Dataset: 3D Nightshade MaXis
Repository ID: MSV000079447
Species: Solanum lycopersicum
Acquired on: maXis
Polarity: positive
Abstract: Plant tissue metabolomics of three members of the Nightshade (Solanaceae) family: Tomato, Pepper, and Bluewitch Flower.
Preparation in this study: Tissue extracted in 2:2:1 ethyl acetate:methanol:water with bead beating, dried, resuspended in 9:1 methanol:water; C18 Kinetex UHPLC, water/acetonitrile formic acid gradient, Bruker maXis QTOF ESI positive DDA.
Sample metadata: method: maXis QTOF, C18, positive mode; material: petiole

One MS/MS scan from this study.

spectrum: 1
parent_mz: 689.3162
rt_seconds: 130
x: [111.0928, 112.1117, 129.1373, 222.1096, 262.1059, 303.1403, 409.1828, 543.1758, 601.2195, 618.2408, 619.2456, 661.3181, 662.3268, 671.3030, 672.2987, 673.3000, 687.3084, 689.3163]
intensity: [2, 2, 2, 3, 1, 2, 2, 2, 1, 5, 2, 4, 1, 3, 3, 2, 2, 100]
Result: Small ions: 112.1117 C7H14N+, 111.0928 C6H11N2+.
